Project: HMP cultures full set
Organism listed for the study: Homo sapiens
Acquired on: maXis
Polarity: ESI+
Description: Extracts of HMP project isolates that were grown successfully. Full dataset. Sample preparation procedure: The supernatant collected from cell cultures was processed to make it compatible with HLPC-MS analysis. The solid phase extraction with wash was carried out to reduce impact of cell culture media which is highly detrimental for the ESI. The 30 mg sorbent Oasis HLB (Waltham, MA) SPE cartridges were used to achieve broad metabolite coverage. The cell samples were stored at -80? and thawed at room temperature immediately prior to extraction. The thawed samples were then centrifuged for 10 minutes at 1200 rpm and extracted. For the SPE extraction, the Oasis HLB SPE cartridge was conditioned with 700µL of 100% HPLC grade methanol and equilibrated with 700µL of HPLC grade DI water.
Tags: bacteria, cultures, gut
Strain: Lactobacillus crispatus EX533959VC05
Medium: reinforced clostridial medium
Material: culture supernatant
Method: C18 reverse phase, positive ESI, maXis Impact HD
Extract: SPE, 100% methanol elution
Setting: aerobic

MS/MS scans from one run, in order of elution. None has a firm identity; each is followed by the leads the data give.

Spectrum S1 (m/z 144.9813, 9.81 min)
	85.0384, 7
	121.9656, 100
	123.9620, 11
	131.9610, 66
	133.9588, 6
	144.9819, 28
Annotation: Likely inorganic or metal-containing ion.

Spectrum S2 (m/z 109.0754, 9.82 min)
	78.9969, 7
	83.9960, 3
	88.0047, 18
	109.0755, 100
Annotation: The ion is C6H9N2+. A better scan would help confirm this.

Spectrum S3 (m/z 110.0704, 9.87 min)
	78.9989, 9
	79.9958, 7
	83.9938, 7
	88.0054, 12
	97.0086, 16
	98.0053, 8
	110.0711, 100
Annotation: Likely formula C5H7N3 ([M+H]+, ion C5H8N3+).

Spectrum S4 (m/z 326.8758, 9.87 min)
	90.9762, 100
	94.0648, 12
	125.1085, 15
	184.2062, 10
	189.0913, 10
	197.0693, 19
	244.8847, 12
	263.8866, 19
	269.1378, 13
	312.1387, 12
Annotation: Likely salt cluster ion: C2H4O4Cl2F3Na3K+. A better scan would help confirm this.

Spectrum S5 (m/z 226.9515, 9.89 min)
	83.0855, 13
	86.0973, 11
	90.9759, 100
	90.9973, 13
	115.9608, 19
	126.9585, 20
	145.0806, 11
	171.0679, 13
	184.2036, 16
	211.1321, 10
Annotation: No confident match or formula.

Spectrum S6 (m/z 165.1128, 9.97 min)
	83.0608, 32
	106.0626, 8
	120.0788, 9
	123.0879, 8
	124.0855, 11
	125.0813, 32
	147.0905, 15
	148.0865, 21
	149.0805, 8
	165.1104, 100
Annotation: The ion at 83.0608 would be the monomer if this is a proton-bound dimer. Neutral losses: NH3 to 148.0865. Tentative formulas, best first: C8H13N4+ 0.83. If C8H13N4+: peaks explained: 149.0805 C7H9N4+, 148.0865 C8H10N3+, 125.0813 C5H9N4+, 124.0855 C6H10N3+, 83.0608 C4H7N2+.

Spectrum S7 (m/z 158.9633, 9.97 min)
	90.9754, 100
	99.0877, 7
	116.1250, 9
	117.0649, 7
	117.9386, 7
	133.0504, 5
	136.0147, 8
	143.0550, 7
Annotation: Likely salt cluster ion: C2H2O4Na3+. A better scan would help confirm this.

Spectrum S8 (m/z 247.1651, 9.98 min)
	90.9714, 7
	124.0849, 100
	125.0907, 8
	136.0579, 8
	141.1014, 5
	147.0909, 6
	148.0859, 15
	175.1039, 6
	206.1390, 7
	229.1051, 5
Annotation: Tentative composition C12H19N6+. A better scan would help confirm this. Much of the strong signal is not assigned to this ion.

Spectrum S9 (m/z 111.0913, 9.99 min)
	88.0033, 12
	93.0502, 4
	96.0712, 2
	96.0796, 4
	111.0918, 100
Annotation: Tentative composition C6H11N2+.

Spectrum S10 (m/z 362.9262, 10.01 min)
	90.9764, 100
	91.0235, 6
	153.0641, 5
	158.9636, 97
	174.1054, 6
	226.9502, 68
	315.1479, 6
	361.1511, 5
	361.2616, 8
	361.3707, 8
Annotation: Likely inorganic or metal-containing ion.
